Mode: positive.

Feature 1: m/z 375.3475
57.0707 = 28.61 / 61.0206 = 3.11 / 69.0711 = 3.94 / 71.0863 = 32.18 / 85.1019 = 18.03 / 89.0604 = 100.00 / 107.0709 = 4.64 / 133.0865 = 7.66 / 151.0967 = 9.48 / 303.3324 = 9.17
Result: [M+H]+ of C22H46O4; a weak lead is 1-[2-[2-(2-butoxyethoxy)ethoxy]ethoxy]dodecane, CCCCCCCCCCCCOCCOCCOCCOCCCC or something close to it. Estimated probability 0.61. It comes off at 13.4 min.
Possible structures for C22H46O4 [M+H]+ (probability): 1-[2-[2-(2-butoxyethoxy)ethoxy]ethoxy]dodecane, CCCCCCCCCCCCOCCOCCOCCOCCCC: 61% | 2-[2-(2-hexadecoxyethoxy)ethoxy]ethanol, CCCCCCCCCCCCCCCCOCCOCCOCCO: 9% | not listed: 30%

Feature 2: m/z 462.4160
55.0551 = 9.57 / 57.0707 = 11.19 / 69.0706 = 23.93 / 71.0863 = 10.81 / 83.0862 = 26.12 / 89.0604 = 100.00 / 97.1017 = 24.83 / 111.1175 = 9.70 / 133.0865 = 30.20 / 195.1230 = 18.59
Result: [M+NH4]+ of C26H52O5; a weak lead is 2-[2-[2-(2-octadec-9-enoxyethoxy)ethoxy]ethoxy]ethanol, CCCCCCCCC=CCCCCCCCCOCCOCCOCCOCCO or something close to it. Estimated probability 0.63. It comes off at 13.5 min.
Possible structures for C26H52O5 [M+NH4]+ (probability): 2-[2-[2-(2-octadec-9-enoxyethoxy)ethoxy]ethoxy]ethanol, CCCCCCCCC=CCCCCCCCCOCCOCCOCCOCCO: 63% | not listed: 37%

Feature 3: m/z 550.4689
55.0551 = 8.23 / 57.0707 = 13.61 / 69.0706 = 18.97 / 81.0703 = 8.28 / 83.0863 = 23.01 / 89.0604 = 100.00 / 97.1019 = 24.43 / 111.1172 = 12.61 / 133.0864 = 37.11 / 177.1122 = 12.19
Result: [M+NH4]+ of C30H60O7; a weak lead is CCCCCCCCC=CCCCCCCCCOCCOCCOCCOCCOCCOCCO or something close to it. Likely class: Organooxygen compounds. Estimated probability 0.63. It comes off at 13.4 min.
Possible structures for C30H60O7 [M+NH4]+ (probability): CCCCCCCCC=CCCCCCCCCOCCOCCOCCOCCOCCOCCO: 63% | not listed: 37%

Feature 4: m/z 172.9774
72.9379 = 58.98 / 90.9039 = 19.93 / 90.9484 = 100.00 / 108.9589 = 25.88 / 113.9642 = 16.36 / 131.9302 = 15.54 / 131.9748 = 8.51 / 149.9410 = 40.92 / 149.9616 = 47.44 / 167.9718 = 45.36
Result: Likely inorganic or metal-containing ion. Estimated probability 0.80. It comes off at 15.2 min.

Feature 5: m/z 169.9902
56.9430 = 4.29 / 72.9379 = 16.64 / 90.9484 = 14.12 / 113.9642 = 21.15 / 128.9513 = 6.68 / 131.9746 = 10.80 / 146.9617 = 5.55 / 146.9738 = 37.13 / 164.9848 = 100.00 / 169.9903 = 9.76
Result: Likely inorganic or metal-containing ion. Estimated probability 0.80. It comes off at 15.2 min.

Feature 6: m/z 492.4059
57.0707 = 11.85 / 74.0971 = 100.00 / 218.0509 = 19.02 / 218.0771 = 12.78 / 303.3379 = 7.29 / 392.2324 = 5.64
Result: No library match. Formula candidates: C30H54NO4+ (38% of fragment height). Low-mass fragments fit 74.0971 C4H12N+. It comes off at 13.2 min.

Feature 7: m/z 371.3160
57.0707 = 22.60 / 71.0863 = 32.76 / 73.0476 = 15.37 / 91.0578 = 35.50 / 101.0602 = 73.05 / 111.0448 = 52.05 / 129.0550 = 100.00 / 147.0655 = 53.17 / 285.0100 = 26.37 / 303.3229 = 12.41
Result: Likely Di(2-ethylhexyl) adipate, CCCCC(CC)COC(=O)CCCCC(=O)OCC(CC)CCCC (C22H42O4, [M+H]+). Estimated probability 0.86. It comes off at 12.9 min.
Possible structures for C22H42O4 [M+H]+ (probability): Di(2-ethylhexyl) adipate, CCCCC(CC)COC(=O)CCCCC(=O)OCC(CC)CCCC: 86% | not listed: 14%

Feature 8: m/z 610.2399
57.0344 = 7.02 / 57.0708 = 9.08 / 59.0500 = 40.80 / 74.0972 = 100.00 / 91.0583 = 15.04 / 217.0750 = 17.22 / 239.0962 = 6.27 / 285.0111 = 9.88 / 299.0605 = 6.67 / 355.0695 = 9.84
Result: Likely siloxane background ion. A better scan would help confirm this. Estimated probability 0.93. It comes off at 12.7 min.

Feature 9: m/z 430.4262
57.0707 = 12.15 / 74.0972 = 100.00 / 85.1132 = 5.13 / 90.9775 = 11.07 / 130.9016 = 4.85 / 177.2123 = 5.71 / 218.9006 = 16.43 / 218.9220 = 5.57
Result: Tentative composition C26H56NO3+. A better scan would help confirm this. Estimated probability 0.71. It comes off at 13.5 min.

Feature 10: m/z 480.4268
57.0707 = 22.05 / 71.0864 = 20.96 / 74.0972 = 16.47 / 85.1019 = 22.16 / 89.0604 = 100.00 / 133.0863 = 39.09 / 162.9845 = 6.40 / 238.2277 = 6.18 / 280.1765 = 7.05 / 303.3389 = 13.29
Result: Main product ions: 85.1019 C6H13+, 57.0707 C4H9+. [M+NH4]+ of C26H54O6; a weak lead is 2-[2-[2-[2-(2-hexadecoxyethoxy)ethoxy]ethoxy]ethoxy]ethanol, CCCCCCCCCCCCCCCCOCCOCCOCCOCCOCCO or something close to it. Likely class: Organooxygen compounds. Estimated probability 0.57. It comes off at 13.4 min.
Possible structures for C26H54O6 [M+NH4]+ (probability): 2-[2-[2-[2-(2-hexadecoxyethoxy)ethoxy]ethoxy]ethoxy]ethanol, CCCCCCCCCCCCCCCCOCCOCCOCCOCCOCCO: 57% | not listed: 43%

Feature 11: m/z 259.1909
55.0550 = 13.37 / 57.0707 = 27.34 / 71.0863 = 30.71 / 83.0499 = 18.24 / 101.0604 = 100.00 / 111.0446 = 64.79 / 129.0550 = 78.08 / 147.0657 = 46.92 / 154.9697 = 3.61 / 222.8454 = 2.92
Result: Likely Mono(2-ethylhexyl) adipate, CCCCC(CC)COC(=O)CCCCC(=O)O or a close isomer (C14H26O4, [M+H]+). Likely class: Fatty Acyls. Estimated probability 0.83. It comes off at 13.7 min.
Possible structures for C14H26O4 [M+H]+ (probability): Mono(2-ethylhexyl) adipate, CCCCC(CC)COC(=O)CCCCC(=O)O: 40% | Diisobutyl adipate, CC(C)COC(=O)CCCCC(=O)OCC(C)C: 4% | not listed: 56%

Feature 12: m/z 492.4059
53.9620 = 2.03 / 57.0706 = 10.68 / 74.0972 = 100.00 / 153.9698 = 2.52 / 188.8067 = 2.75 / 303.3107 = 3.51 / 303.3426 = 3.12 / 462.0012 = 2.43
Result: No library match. Formula candidates: C30H54NO4+ (57% of fragment height). If right, neutral C30H53NO4, [M+H]+. Under C30H54NO4+: assigned ions: 74.0972 C4H12N+, 57.0706 C4H9+. It comes off at 14.6 min.

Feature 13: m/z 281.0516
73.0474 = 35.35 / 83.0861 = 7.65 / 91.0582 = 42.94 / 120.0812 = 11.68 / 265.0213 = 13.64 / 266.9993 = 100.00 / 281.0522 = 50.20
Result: Likely siloxane background ion. Estimated probability 0.95. It comes off at 13.6 min.

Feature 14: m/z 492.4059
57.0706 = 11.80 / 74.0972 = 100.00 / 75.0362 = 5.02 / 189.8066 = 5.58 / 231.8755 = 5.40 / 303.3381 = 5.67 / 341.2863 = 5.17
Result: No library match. Formula candidates: C30H54NO4+ (40% of fragment height). If right, neutral C30H53NO4, [M+H]+. Low-mass fragments fit 74.0972 C4H12N+. It comes off at 13.8 min.

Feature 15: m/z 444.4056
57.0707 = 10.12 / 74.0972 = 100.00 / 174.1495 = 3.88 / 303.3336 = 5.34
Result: Tentative composition C26H54NO4+. A better scan would help confirm this. Estimated probability 0.83. It comes off at 12.9 min.

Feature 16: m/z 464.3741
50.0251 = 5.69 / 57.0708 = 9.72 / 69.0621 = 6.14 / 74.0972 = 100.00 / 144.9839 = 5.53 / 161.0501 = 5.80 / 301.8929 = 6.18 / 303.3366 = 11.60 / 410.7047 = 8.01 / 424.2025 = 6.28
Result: Tentative composition C28H50NO4+. Estimated probability 0.72. It comes off at 13.6 min.

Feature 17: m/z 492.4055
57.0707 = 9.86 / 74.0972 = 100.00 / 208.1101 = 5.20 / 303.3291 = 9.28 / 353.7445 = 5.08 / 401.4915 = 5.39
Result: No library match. Formula candidates: C30H54NO4+ (53% of fragment height). Low-mass fragments fit 74.0972 C4H12N+. It comes off at 15.0 min.

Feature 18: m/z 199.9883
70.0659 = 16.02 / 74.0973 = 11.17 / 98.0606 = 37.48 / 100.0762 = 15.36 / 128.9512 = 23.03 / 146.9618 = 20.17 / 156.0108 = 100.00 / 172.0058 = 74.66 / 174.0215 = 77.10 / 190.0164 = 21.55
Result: Likely iron adduct ion: FeC5H8N2O3+. Estimated probability 0.95. It comes off at 15.3 min.

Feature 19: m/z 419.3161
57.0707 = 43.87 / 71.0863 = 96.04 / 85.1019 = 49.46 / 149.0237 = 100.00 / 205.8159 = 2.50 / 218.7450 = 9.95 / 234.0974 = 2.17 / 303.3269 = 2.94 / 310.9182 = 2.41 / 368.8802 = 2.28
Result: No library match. Formula candidates: C26H43O4+ (55% of fragment height). If right, neutral C26H42O4, [M+H]+. Under C26H43O4+: main product ions: 149.0237 C8H5O3+, 85.1019 C6H13+, 71.0863 C5H11+. It comes off at 15.0 min.

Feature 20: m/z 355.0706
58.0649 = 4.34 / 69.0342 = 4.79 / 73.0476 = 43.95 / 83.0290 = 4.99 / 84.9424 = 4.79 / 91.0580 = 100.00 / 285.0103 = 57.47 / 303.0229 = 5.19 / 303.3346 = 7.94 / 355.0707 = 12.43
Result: Likely siloxane background ion. Estimated probability 0.95. It comes off at 12.7 min.

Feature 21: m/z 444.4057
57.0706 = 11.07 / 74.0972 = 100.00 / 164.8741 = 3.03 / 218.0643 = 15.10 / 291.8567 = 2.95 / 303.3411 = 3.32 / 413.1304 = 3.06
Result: Tentative composition C26H54NO4+. A better scan would help confirm this. Estimated probability 0.82. It comes off at 13.3 min.
Possible structures for C26H53NO4 [M+H]+ (probability): (1-hydroxy-3-octadecoxypropan-2-yl) N-butylcarbamate, CCCCCCCCCCCCCCCCCCOCC(CO)OC(=O)NCCCC: 16% | not listed: 84%

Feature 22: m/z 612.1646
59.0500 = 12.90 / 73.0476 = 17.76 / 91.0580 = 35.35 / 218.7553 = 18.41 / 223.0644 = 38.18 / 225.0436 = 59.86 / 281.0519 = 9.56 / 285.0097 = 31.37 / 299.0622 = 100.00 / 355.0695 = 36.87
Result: Likely siloxane background ion. Estimated probability 0.95. It comes off at 14.8 min.

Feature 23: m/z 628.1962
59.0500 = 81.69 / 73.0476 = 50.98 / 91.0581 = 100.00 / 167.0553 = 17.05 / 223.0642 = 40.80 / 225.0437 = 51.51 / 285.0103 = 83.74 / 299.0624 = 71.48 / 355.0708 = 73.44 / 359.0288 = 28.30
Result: Likely siloxane background ion. Estimated probability 0.95. It comes off at 13.2 min.

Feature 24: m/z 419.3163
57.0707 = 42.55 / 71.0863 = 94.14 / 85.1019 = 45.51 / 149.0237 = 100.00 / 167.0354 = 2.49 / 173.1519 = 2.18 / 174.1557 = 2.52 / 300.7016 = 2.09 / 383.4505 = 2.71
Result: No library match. Formula: undetermined. Low-mass fragments fit 149.0237 C8H5O3+, 85.1019 C6H13+. Often a marker: 149.0237 (phthalate); isomers are possible. It comes off at 12.8 min.

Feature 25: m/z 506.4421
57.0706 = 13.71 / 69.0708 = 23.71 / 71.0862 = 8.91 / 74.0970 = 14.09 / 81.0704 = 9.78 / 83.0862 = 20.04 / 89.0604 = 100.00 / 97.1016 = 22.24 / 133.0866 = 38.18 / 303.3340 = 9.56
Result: [M+NH4]+ of C28H56O6; a weak lead is CCCCCCCCC=CCCCCCCCCOCCOCCOCCOCCOCCO or something close to it. Estimated probability 0.60. It comes off at 13.5 min.
Possible structures for C28H56O6 [M+NH4]+ (probability): CCCCCCCCC=CCCCCCCCCOCCOCCOCCOCCOCCO: 60% | not listed: 40%

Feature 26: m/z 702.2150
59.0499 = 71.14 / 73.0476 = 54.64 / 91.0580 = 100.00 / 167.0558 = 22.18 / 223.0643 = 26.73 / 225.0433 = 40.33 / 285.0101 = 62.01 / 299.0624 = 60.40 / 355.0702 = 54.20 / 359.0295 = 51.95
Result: Likely siloxane background ion. Estimated probability 0.95. It comes off at 14.1 min.

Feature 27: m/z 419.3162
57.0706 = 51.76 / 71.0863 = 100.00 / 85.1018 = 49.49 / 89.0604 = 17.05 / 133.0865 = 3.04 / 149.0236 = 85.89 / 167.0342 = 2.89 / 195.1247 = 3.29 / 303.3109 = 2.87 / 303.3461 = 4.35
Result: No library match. Formula: undetermined. Low-mass fragments fit 149.0236 C8H5O3+, 85.1018 C6H13+, 71.0863 C5H11+. Often a marker: 149.0236 (phthalate); isomers are possible. It comes off at 13.4 min.

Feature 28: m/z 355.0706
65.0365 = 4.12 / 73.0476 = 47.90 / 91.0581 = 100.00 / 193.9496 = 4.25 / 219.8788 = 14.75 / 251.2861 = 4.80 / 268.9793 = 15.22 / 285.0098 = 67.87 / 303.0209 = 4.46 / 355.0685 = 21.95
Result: Likely siloxane background ion. Estimated probability 0.95. It comes off at 14.7 min.

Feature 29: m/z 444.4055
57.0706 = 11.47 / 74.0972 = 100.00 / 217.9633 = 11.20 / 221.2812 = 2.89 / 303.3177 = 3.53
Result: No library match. Formula candidates: C26H54NO4+ (49% of fragment height). Under C26H54NO4+: fragments: 74.0972 C4H12N+, 57.0706 C4H9+. It comes off at 14.3 min.

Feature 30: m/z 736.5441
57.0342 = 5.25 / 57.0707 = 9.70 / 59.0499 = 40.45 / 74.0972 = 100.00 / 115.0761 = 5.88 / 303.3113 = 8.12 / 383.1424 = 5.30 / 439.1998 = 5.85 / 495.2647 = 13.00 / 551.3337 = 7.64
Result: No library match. Formula: undetermined. Low-mass fragments fit 115.0761 C6H11O2+, 74.0972 C4H12N+, 57.0342 C3H5O+. It comes off at 13.6 min.

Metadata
Mass spectrometer: Q Exactive HF
Run type: blank
Data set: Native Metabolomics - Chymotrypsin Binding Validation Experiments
Tags: Native Metabolomics, Protease Binder, Protein-Metabolite Interaction
